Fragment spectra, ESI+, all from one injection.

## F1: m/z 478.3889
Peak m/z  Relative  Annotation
149.0230  999  C8H5O3+
88.1132  747
391.2832  121  C24H39O4+ loss of C5H13N
167.0332  113  C8H7O4+
478.3884  91  precursor
279.1589  56  C16H23O4+
-> Best ion formula, uncertain: C29H52NO4+. (p = 0.83). tR 9.2 min.

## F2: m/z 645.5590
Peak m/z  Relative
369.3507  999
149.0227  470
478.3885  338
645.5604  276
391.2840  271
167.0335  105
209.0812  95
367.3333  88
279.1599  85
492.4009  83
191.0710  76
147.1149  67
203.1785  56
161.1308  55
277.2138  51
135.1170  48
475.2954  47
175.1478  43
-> Tentatively the lipid CE 18:4 (C45H72O2, [M+H]+). tR 9.2 min.

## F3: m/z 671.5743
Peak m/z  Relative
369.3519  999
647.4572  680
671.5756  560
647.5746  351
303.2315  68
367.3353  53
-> Tentatively the lipid CE 20:5 (C47H74O2, [M+H]+). tR 9.2 min.

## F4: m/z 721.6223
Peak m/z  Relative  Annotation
369.3503  999  C27H45+
710.6361  799
680.6153  576  C45H80N2O2+•
640.6286  362
721.6218  161  precursor
692.6339  145
647.5756  79  C45H75O2+ loss of C2H6N2O
367.3367  76  C27H43+
521.4559  73
493.4242  57
411.3468  48
465.3897  42
437.3585  41
675.6655  41
-> Best ion formula, uncertain: C47H81N2O3+. Another ion of the same compound would help confirm this. (p = 0.52). tR 9.2 min.

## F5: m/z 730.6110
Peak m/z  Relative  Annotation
369.3510  999  C27H45+
710.6371  254
680.6174  213
730.6095  144  precursor
640.6249  114
695.5720  99  C49H75O2+ loss of H2O + NH3
721.6168  87
692.6345  53
-> Tentatively the lipid CE 22:6;O (C49H76O3, [M+NH4]+). (p = 0.65). tR 9.2 min.

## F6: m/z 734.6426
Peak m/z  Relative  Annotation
369.3510  999  C27H45+
734.6402  478  precursor
710.6404  144
730.6092  101
680.6199  98
695.5728  70
640.6276  64
721.6130  48
716.6321  44  C49H82NO2+ loss of H2O
-> Tentatively the lipid CE 22:4;O (C49H80O3, [M+NH4]+). (p = 0.56). tR 9.2 min.

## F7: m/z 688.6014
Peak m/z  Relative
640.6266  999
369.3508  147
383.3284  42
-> Best ion formula, uncertain: C47H78NO2+. Some main peaks are unassigned, so the spectrum may be mixed. tR 9.2 min.

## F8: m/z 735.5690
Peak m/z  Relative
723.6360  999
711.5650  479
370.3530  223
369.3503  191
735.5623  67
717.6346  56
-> Best ion formula, uncertain: C49H76NaO3+. tR 9.2 min.

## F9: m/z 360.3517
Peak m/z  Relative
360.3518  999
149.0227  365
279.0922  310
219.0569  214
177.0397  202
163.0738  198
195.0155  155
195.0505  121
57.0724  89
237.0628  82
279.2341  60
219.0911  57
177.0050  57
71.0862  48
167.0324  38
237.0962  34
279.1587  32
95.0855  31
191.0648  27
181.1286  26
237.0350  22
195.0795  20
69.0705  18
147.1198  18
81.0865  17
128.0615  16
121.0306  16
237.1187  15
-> Fragments with one fitting formula: 95.0855 C7H11+, 71.0862 C5H11+. No formula scored well. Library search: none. tR 9.2 min.

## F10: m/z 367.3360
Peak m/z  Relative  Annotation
367.3356  999  precursor
360.3504  192
145.1007  100  C11H13+
159.1160  87  C12H15+
133.1005  65  C10H13+
147.1163  52  C11H15+
279.0935  36
173.1320  34  C13H17+
131.0851  28  C10H11+
81.0709  25
241.1942  20  C18H25+
219.0557  20
213.1626  20  C16H21+
255.2089  19  C19H27+
161.1315  19  C12H17+
247.2410  19  C18H31+
199.1472  18  C15H19+
119.0851  18  C9H11+
157.1001  17  C12H13+
163.0742  15
123.1168  15  C9H15+
95.0863  14  C7H11+
219.2089  14  C16H27+
135.1156  14  C10H15+
117.0693  13  C9H9+
149.0219  13
261.2563  12  C19H33+
177.0429  11
-> Ion formula C27H43+; adduct and structure open. A better scan would help confirm this. (p = 0.92). tR 9.2 min.

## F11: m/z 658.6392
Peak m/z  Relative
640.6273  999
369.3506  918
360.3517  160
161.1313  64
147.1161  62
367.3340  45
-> Neutral losses: H2O to 640.6273. Fragments with one fitting formula: 147.1161 C11H15+. No formula scored well. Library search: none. tR 9.3 min.

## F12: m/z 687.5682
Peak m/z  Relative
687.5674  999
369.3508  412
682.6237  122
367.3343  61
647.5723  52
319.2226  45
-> Ranked ion formulas (unconfirmed): C47H75O3+ (score 0.20, explains 78%). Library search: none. tR 9.3 min.

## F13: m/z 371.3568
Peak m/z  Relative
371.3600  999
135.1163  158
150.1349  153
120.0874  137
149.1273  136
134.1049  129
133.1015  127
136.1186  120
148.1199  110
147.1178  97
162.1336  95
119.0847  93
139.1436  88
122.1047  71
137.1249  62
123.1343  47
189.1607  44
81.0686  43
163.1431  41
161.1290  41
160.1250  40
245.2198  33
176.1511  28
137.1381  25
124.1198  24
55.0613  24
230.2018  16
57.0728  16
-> Fragments with one fitting formula: 163.1431 C7H19N2O2+, 149.1273 C6H17N2O2+, 135.1163 C10H15+, 133.1015 C10H13+, 119.0847 C9H11+. No formula scored well. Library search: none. tR 9.3 min.

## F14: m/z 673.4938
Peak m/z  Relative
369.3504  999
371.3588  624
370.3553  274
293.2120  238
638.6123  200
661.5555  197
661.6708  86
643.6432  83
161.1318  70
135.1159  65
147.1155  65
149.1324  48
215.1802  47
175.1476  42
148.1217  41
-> Fragments with one fitting formula: 161.1318 C12H17+, 135.1159 C10H15+. No formula scored well. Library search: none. tR 9.3 min.

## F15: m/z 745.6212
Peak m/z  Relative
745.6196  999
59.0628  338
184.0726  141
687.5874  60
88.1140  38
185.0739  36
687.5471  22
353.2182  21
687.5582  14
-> Best ion formula, uncertain: C42H86N2O6P+. tR 9.5 min.

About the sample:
Run details: run type: pooled QC
Project: Metabolomics Workbench ST000668 - GNPS - Diet manipulation on the lipidome
Repository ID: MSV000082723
